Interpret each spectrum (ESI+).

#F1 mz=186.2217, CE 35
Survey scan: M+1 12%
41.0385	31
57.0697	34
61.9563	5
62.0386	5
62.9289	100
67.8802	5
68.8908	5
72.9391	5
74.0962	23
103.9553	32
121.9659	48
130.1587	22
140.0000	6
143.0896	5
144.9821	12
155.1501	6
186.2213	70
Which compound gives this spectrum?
Mass differences fit C4H8 to 130.1587. Assigned ions: 130.1587 C8H20N+, 74.0962 C4H12N+, 57.0697 C4H9+, 41.0385 C3H5+. Composition C12H28N+; not identified further. Some main peaks are unassigned, so the spectrum may be mixed. Retention 559 s.

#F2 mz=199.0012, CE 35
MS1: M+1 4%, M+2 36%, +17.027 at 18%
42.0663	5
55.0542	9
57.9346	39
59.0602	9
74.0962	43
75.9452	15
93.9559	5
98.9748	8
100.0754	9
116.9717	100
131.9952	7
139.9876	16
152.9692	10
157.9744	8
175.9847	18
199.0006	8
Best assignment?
Reads as inorganic or metal-containing ion. (p = 0.80). Retention 559 s.

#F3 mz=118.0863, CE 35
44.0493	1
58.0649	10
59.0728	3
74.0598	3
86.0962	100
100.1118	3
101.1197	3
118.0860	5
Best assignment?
Composition C5H12NO2+; not identified further. The spectrum may be mixed. Retention 559 s.

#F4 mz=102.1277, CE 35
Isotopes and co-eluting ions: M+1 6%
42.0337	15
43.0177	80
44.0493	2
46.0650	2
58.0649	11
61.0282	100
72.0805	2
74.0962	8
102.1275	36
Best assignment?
Assigned ions: 74.0962 C4H12N+, 58.0649 C3H8N+. Composition C6H16N+; not identified further. Some main peaks are unassigned, so the spectrum may be mixed. Retention 561 s.

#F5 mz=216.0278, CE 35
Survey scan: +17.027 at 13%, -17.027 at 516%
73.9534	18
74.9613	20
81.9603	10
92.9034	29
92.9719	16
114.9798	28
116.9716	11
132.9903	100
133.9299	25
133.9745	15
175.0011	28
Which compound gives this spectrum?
Reads as inorganic or metal-containing ion. (p = 0.80). Retention 559 s.

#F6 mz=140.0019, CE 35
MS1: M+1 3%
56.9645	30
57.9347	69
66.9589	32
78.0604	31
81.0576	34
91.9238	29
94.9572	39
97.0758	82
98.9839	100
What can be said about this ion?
Reads as inorganic or metal-containing ion. (p = 0.80). Retention 563 s.

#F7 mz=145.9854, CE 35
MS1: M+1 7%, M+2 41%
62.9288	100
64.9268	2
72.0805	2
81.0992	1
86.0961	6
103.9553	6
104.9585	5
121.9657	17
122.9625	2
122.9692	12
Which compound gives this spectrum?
Reads as inorganic or metal-containing ion. (p = 0.80). Retention 563 s.

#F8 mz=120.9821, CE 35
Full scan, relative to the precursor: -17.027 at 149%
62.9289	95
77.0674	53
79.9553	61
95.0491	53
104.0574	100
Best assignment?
Reads as inorganic or metal-containing ion. (p = 0.80). Retention 561 s.

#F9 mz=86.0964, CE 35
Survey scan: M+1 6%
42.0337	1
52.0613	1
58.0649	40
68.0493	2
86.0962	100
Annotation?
Mass differences fit C2H4 to 58.0649. Ion C5H12N+, likely [M+H]+ of C5H11N; structure open. (p = 0.72). Retention 560 s.
Ranked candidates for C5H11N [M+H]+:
- N-ethenylpropan-1-amine, C=CNCCC: 5%
- 2-ethyl-3-methylaziridine, CCC1NC1C: 4%
- 2-ethyl-2-methylaziridine, CCC1(C)CN1: 4%
- something else: 87%

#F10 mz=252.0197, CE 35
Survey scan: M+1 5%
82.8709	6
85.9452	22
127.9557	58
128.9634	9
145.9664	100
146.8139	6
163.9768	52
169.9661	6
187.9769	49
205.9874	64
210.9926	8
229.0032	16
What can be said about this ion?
Reads as inorganic or metal-containing ion. (p = 0.80). Retention 560 s.

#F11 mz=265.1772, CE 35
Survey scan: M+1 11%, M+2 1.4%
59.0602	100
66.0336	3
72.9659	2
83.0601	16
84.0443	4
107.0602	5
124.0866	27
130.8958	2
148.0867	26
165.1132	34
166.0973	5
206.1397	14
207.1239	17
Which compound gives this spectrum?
By mass alone: 165.1132 C8H13N4+, 148.0867 C8H10N3+, 124.0866 C6H10N3+, 59.0602 C2H7N2+. Ranked ion formulas (unconfirmed): C12H21N6O+, score 0.64. Top candidate: [M+H]+ of C12H20N6O. Retention 559 s.

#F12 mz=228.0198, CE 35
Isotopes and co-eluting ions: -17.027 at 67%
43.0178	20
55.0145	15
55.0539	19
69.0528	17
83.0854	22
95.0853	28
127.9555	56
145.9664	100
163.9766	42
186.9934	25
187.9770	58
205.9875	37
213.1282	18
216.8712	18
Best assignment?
Unassigned. Retention 562 s.

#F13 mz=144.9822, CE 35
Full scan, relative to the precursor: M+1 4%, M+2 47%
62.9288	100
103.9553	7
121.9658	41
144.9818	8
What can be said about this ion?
Reads as inorganic or metal-containing ion. (p = 0.80). Retention 562 s.

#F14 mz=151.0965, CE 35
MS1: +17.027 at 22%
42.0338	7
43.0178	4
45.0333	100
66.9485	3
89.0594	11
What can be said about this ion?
Tentatively Triethylene glycol, OCCOCCOCCO or a related isomer (C6H14O4, [M+H]+). (p = 0.52). Retention 560 s.
Ranked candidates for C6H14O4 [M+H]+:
- Triethylene glycol, OCCOCCOCCO: 45%
- something else: 55%

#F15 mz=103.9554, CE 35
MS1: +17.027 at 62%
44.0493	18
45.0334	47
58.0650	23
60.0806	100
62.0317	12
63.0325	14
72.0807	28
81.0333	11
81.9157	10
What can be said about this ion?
Unassigned. Retention 559 s.

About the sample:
Sample origin: Homo sapiens
Mass spectrometer: Thermo Orbitrap Fusion Lumos Tribrid
Material: CAR-T cells
Treatment: rapamycin (mTOR inhibitor)
Health: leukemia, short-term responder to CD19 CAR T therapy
Method: HILIC positive mode
This injection: outcome: Short term responders
Dataset: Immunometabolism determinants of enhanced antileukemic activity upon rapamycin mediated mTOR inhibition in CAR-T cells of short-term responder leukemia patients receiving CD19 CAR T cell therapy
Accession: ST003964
